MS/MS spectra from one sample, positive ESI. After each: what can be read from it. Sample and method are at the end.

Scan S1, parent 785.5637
above 20% of base peak:
283.2632 [C18H35O2+]	284.2672	785.5617 [C40H81O14+ precursor]
5-20%:
89.0597 [C4H9O2+]	133.0864
below 5%:
177.1108
Interpretation: Tentatively CCCCCCCCCCCCCCCC(=O)OCCOCCOCCOCCOCCOCCOCCOCCOCCOCCOCCOCCO or a related isomer (C40H80O14, [M+H]+). RT = 6.8 min.
Possible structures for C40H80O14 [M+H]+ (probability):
  CCCCCCCCCCCCCCCC(=O)OCCOCCOCCOCCOCCOCCOCCOCCOCCOCCOCCOCCO, p=68%
  none of these, p=32%

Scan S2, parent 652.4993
above 20% of base peak:
309.2791 [C20H37O2+]	310.2842	652.4985 [C34H70NO10+ precursor]
5-20%:
89.0597	133.0857	635.4730 [C34H67O10+ loss of NH3]	636.4741
Interpretation: Tentatively CCCCCCCCC=CCCCCCCCC(=O)OCCOCCOCCOCCOCCOCCOCCOCCO or a related isomer (C34H66O10, [M+NH4]+). Class: Fatty Acyls. RT = 6.9 min.
Possible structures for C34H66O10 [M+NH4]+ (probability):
  CCCCCCCCC=CCCCCCCCC(=O)OCCOCCOCCOCCOCCOCCOCCOCCO, p=60%
  none of these, p=40%

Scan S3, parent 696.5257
above 20% of base peak:
309.2787 [C20H37O2+]	310.2825	696.5253 [C36H74NO11+ precursor]
5-20%:
89.0597 [C4H9O2+]	133.0862	171.1377 [C10H19O2+]	199.1686 [C12H23O2+]	679.5003 [C36H71O11+ loss of NH3]
below 5%:
680.5011
Interpretation: Tentatively CCCCCCCCC=CCCCCCCCC(=O)OCCOCCOCCOCCOCCOCCOCCOCCOCCO or a related isomer (C36H70O11, [M+NH4]+). Class: Fatty Acyls. RT = 6.9 min.
Possible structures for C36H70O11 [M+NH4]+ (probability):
  CCCCCCCCC=CCCCCCCCC(=O)OCCOCCOCCOCCOCCOCCOCCOCCOCCO, p=62%
  none of these, p=38%

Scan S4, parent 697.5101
above 20% of base peak:
283.2637 [C18H35O2+]
5-20%:
133.0861	284.2669	697.5120 [C36H73O12+ precursor]
below 5%:
89.0594 [C4H9O2+]
Interpretation: Tentatively CCCCCCCCCCCCCCCC(=O)OCCOCCOCCOCCOCCOCCOCCOCCOCCOCCO or a related isomer (C36H72O12, [M+H]+). Class: Fatty Acyls. RT = 6.8 min.
Possible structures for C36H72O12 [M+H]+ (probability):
  CCCCCCCCCCCCCCCC(=O)OCCOCCOCCOCCOCCOCCOCCOCCOCCOCCO, p=64%
  none of these, p=36%

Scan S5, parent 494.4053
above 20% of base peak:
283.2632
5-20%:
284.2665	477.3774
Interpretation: The ion is C26H56NO7+. Some main peaks are unassigned, so the spectrum may be mixed. RT = 6.9 min

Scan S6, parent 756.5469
above 20% of base peak:
171.1383 [C10H19O2+]	199.1698 [C12H23O2+]	756.5462 [C38H78NO13+ precursor]
5-20%:
172.1408	200.1729	227.2014 [C14H27O2+]	283.2642 [C18H35O2+]
Interpretation: Tentatively CCCCCCCCCC(=O)OCCOCCOCCOCCOCCOCCOCCOCCOCCOCCOC(=O)CCCCCCC (C38H74O13, [M+NH4]+). RT = 6.9 min.
Possible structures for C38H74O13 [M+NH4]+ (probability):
  CCCCCCCCCC(=O)OCCOCCOCCOCCOCCOCCOCCOCCOCCOCCOC(=O)CCCCCCC, p=52%
  CCCCCCCCCCCC(=O)OCCOCCOCCOCCOCCOCCOCCOCCOCCOCCOC(=O)CCCCC, p=9%
  CCCCCCCCCC(=O)OCCOCCOCCOCCOCCOCCOCCOCCOCCOCCOC(=O)C(CC)CCCC, p=9%
  none of these, p=30%

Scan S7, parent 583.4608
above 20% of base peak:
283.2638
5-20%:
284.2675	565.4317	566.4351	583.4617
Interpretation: Candidate ion formulas, none certain: C32H63N4O3S+ (score 0.09, explains 76%). RT = 6.9 min

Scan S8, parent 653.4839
above 20% of base peak:
283.2635 [C18H35O2+]
5-20%:
133.0858	284.2672	653.4841 [C34H69O11+ precursor]
Interpretation: Tentatively CCCCCCCCCCCCCCCC(=O)OCCOCCOCCOCCOCCOCCOCCOCCOCCO or a related isomer (C34H68O11, [M+H]+). RT = 6.8 min.
Possible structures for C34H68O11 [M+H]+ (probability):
  CCCCCCCCCCCCCCCC(=O)OCCOCCOCCOCCOCCOCCOCCOCCOCCO, p=64%
  none of these, p=36%

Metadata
Species: Homo sapiens
MS platform: maXis
Study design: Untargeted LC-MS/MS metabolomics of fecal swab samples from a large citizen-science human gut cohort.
Clinical group: unhealthy (not otherwise specified)
Extract: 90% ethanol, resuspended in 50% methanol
Material: feces
Dataset: AmericanGut3K dataset
Accession: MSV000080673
